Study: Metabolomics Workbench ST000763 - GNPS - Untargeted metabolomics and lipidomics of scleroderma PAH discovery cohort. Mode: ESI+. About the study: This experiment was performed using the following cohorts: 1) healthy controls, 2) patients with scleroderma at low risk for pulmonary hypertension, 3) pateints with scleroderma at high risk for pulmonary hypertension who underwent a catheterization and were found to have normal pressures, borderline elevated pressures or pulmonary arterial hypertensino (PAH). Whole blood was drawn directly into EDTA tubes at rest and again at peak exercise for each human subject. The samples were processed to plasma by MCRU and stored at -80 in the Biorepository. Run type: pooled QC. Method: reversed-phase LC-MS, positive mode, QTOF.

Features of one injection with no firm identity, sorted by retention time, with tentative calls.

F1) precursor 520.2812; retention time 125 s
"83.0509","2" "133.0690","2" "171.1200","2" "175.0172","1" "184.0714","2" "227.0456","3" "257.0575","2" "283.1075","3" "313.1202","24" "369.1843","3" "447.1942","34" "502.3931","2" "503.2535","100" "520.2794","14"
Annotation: Ranked ion formulas (unconfirmed): C30H38N3O5+ 0.37.

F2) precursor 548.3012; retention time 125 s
"119.0859","72"[C9H11+] "133.0655","28"[C9H9O+] "135.0811","4"[C9H11O+] "235.1488","8"[C18H19+] "237.1643","3" "243.1015","5"[C15H15O3+] "261.1119","3" "263.1281","40"[C15H19O4+] "279.1231","3" "307.1180","14"[C16H19O6+] "397.2015","36"[C24H29O5+] "411.1810","22"[C24H27O6+] "531.2725","100"[C33H39O6+ (loss of NH3)] "548.2988","30"[precursor]
Annotation: C33H42NO6+; most likely C33H38O6 as [M+NH4]+. No structure assigned. (p = 0.89)

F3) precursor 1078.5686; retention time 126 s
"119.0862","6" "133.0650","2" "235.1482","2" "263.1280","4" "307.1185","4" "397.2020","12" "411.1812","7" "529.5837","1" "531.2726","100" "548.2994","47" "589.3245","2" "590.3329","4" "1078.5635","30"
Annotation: Ion formula probably C66H80NO12+. This ion alone may not settle the call. Some main peaks are unassigned, so the spectrum may be mixed.

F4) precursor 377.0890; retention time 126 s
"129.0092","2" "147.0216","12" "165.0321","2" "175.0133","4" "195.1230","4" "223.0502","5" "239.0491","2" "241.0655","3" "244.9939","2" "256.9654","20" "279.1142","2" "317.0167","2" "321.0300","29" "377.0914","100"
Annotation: Likely iron adduct ion: FeC17H23NO5+. (p = 0.82)

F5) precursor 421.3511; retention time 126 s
"88.1116","12" "89.0599","18" "133.0870","27" "177.1159","11" "195.1244","6" "239.1481","100"[C10H23O6+] "278.1566","16" "287.1425","7" "313.0063","17" "330.1755","14" "361.2053","6" "403.3727","6" "404.2193","11" "421.3557","44"[precursor]
Annotation: Ion formula probably C23H49O6+. (p = 0.60).
Ranked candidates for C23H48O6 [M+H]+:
2-[2-[2-[2-(2-tridecoxyethoxy)ethoxy]ethoxy]ethoxy]ethanol, CCCCCCCCCCCCCOCCOCCOCCOCCOCCO: 0.10
CCCCCCCCCC(CCC)OCCOCCOCCOCCOCCO: 0.03
none of these: 0.87

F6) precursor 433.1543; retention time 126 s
"57.0729","1" "147.0212","2" "147.1163","4"[C11H15+] "159.0809","1"[C11H11O+] "205.0425","1" "215.1453","3" "223.0523","7" "244.9985","5"[C10H7NaO4P+] "271.2073","5" "279.1145","6" "321.0289","14"[C16H11NaO4P+] "335.1777","9" "377.0921","25"[C20H19NaO4P+ (loss of C4H8)] "433.1540","100"[precursor]
Annotation: Ion formula probably C24H27NaO4P+. This ion alone may not settle the call. (p = 0.62)

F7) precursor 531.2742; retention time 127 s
"91.0554","2" "117.0698","2" "119.0864","77"[C9H11+] "133.0654","18"[C9H9O+] "235.1480","6"[C18H19+] "237.1647","2" "243.1017","4"[C15H15O3+] "261.1137","2" "263.1279","9"[C15H19O4+] "279.1226","2" "307.1174","9"[C16H19O6+] "397.2011","15"[C24H29O5+] "411.1806","13"[C24H27O6+] "531.2731","100"[precursor]
Annotation: Ion formula probably C33H39O6+. This ion alone may not settle the call. (p = 0.85)

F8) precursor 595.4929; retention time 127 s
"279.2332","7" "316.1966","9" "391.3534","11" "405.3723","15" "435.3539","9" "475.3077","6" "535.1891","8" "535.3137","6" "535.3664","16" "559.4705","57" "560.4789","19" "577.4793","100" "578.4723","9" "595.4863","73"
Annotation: Ion formula probably C36H67O6+. This scan alone may not settle the call.

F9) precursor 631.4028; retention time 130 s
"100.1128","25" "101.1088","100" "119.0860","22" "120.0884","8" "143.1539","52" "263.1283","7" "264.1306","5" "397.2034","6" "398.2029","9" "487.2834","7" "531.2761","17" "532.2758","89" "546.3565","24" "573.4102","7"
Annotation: Small ions: 143.1539 C8H19N2+, 119.0860 C9H11+, 100.1128 C6H14N+.

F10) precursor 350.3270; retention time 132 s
"89.0612","24" "107.0714","2" "133.0867","8" "151.0972","100"[C6H15O4+] "333.3002","37"[C19H41O4+ (loss of NH3)] "350.3275","36"[precursor]
Annotation: Tentatively 2-[2-(2-tridecoxyethoxy)ethoxy]ethanol, CCCCCCCCCCCCCOCCOCCOCCO or a related isomer (C19H40O4, [M+NH4]+). Class: Organooxygen compounds. (p = 0.51).
Ranked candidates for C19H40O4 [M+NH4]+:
2-[2-(2-tridecoxyethoxy)ethoxy]ethanol, CCCCCCCCCCCCCOCCOCCOCCO: 0.51
none of these: 0.49

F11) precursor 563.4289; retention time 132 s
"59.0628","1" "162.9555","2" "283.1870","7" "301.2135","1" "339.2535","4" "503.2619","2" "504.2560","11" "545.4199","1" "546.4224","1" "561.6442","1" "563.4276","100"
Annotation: Ion formula probably C32H60NaO6+. This ion alone may not settle the call.

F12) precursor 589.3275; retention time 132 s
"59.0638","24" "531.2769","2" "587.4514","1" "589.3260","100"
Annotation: Ion formula probably C35H45N2O6+. This ion alone may not settle the call.

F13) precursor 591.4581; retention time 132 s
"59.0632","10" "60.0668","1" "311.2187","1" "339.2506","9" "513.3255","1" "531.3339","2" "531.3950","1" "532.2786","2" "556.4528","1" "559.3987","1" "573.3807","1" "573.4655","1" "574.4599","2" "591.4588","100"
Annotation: Ion formula probably C34H64NaO6+. This ion alone may not settle the call.

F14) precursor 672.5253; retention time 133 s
"89.0611","2" "133.0866","7"[C6H13O3+] "177.1124","5"[C8H17O4+] "295.1946","5"[C20H25NO+•] "296.1981","4"[C17H28O4+•] "415.2548","2"[C18H39O10+] "459.2808","31"[C20H43O11+] "489.3558","16" "551.4349","2" "552.4366","9"[C33H60O6+•] "612.4724","2"[C31H66NO10+ (loss of C3H8O)] "613.3479","20" "655.4976","3"[C34H71O11+ (loss of NH3)] "672.5232","100"[precursor]
Annotation: C34H74NO11+; most likely C34H70O11 as [M+NH4]+. No structure assigned. Class: Organooxygen compounds. (p = 0.86).
Ranked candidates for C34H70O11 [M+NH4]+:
CCCCCCCCCCCCCCOCCOCCOCCOCCOCCOCCOCCOCCOCCOCCO: 0.35
CCCCCCCCCCCCC(C)OCCOCCOCCOCCOCCOCCOCCOCCOCCOCCO (in silico): 0.05
none of these: 0.60

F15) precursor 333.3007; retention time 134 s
"89.0606","22" "97.0656","4" "133.0886","13" "149.0620","9" "151.0974","100"[C6H15O4+] "176.9971","7" "179.0913","7" "184.0723","16" "237.1524","9" "241.2705","12" "250.0799","4" "250.1663","6" "274.1179","6" "316.2269","3"
Annotation: C19H41O4+; most likely C19H40O4 as [M+H]+. No structure assigned. Class: Organooxygen compounds. This scan alone may not settle the call. (p = 0.91).
Ranked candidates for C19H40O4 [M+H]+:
2-[2-(2-tridecoxyethoxy)ethoxy]ethanol, CCCCCCCCCCCCCOCCOCCOCCO: 0.43
2-[2-[2-(11-methyldodecoxy)ethoxy]ethoxy]ethanol, CC(C)CCCCCCCCCCOCCOCCOCCO: 0.03
2-[2-(2-tridecan-2-yloxyethoxy)ethoxy]ethanol, CCCCCCCCCCCC(C)OCCOCCOCCO: 0.03
none of these: 0.51

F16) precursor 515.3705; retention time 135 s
"100.1122","1" "101.1092","2" "119.0882","1" "237.1450","2"[C12H22NaO3+] "247.1672","16"[C14H24NaO2+] "265.1786","19" "273.1857","19"[C18H25O2+] "291.1948","9" "411.1764","5" "431.1969","1" "444.3830","1" "455.1835","4" "462.3967","3" "515.3718","100"[precursor]
Annotation: Ion formula probably C30H52NaO5+. This scan alone may not settle the call. (p = 0.69)

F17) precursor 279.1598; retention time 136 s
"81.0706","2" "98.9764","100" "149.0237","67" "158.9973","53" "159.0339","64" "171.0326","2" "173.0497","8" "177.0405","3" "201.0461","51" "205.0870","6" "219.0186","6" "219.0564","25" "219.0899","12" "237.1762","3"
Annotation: Likely calcium adduct ion: CaC10H27N2O4+. (p = 0.73)

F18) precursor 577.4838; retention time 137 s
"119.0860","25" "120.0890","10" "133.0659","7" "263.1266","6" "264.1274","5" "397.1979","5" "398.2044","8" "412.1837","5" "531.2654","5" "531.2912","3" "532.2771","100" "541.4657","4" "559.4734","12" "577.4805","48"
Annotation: Ion formula probably C36H65O5+. This scan alone may not settle the call.

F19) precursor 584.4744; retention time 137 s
"89.0610","5" "133.0865","11"[C6H13O3+] "177.1124","7"[C8H17O4+] "221.1389","2"[C10H21O5+] "265.1657","1" "283.1758","2" "327.2032","2"[C14H31O8+] "353.2216","1" "371.2287","46"[C16H35O9+] "525.3781","1" "526.3787","6" "567.4445","7"[C30H63O9+ (loss of NH3)] "582.6098","1" "584.4729","100"[precursor]
Annotation: Tentatively CCCCCCCCCCCCCCOCCOCCOCCOCCOCCOCCOCCOCCO or a related isomer (C30H62O9, [M+NH4]+). Class: Organooxygen compounds. (p = 0.51).
Ranked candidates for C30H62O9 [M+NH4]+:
CCCCCCCCCCCCCCOCCOCCOCCOCCOCCOCCOCCOCCO: 0.39
CCCCCCCCCCCCC(C)OCCOCCOCCOCCOCCOCCOCCOCCO (in silico): 0.05
none of these: 0.56

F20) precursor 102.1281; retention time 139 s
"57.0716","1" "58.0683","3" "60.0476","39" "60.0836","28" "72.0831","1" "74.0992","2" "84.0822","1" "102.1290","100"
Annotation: Ion formula probably C6H16N+.

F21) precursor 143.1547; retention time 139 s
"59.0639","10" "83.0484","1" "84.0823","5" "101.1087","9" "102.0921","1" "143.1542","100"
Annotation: Ion formula probably C8H19N2+. This scan alone may not settle the call.

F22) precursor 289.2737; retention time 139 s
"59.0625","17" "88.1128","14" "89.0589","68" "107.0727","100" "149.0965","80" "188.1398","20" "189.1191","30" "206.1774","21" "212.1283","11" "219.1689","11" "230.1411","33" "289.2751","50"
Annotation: C17H37O3+; most likely C17H36O3 as [M+H]+. No structure assigned.

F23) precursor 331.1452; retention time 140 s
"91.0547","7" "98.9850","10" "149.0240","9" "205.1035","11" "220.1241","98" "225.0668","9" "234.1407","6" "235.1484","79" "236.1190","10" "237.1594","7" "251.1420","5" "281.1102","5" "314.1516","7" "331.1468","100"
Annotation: Ranked ion formulas (unconfirmed): C18H20FN2O3+ 0.74. The first would be C18H19FN2O3 as [M+H]+. Assuming C18H20FN2O3+: fragment formulas: 281.1102 C17H14FN2O+, 251.1420 C18H19O+, 235.1484 C15H20FO+, 205.1035 C13H14FO+, 149.0240 C8H5O3+.

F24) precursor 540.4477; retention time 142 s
"89.0612","8" "133.0867","17" "177.1121","9" "221.1386","3" "239.1488","2" "265.1640","1" "283.1759","3"[C12H27O7+] "309.1906","1" "327.2020","67"[C14H31O8+] "505.4224","1" "523.4199","15"[C28H59O8+ (loss of NH3)] "538.7197","1" "540.4461","100"[precursor]
Annotation: C28H62NO8+; most likely C28H58O8 as [M+NH4]+. No structure assigned. (p = 0.87).
Ranked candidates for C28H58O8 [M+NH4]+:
CCCCCCCCCCCCCCOCCOCCOCCOCCOCCOCCOCCO: 0.26
CCCCCCCCCCCCC(C)OCCOCCOCCOCCOCCOCCOCCO (in silico): 0.06
none of these: 0.68

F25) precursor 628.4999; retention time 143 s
"89.0613","2" "104.1083","1" "133.0859","4"[C6H13O3+] "177.1125","3"[C8H17O4+] "221.1366","1" "295.2282","1"[C18H31O3+] "327.1992","1" "415.2540","16"[C18H39O10+] "465.2339","4" "487.2757","6" "546.3526","16" "568.3311","2" "611.4750","9"[C32H67O10+ (loss of NH3)] "628.4984","100"[precursor]
Annotation: C32H70NO10+; most likely C32H66O10 as [M+NH4]+. No structure assigned. (p = 0.84).
Ranked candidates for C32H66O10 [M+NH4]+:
CCCCCCCCCCCCCCOCCOCCOCCOCCOCCOCCOCCOCCOCCO: 0.44
CCCCCCCCCCCCC(C)OCCOCCOCCOCCOCCOCCOCCOCCOCCO (in silico): 0.03
none of these: 0.53

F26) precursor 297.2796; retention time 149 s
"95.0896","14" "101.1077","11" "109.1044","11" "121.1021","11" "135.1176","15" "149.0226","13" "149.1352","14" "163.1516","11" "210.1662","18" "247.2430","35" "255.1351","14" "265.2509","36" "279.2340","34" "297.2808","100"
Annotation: Ion formula probably C19H37O2+.

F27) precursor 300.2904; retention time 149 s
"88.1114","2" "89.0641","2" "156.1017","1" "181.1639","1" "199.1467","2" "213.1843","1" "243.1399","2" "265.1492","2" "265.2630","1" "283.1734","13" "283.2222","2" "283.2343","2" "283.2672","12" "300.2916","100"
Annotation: Ion formula probably C18H38NO2+.

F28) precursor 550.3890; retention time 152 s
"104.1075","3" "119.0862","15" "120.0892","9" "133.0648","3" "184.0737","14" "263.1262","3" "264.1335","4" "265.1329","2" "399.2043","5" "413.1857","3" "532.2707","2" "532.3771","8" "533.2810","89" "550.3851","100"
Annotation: Ion formula C28H57NO7P+; adduct and structure open.

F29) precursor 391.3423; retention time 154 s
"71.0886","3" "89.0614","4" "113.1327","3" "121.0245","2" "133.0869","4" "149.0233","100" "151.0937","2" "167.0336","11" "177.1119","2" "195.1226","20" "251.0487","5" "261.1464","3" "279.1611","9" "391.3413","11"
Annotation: Ion formula C22H47O5+; adduct and structure open. This scan alone may not settle the call.
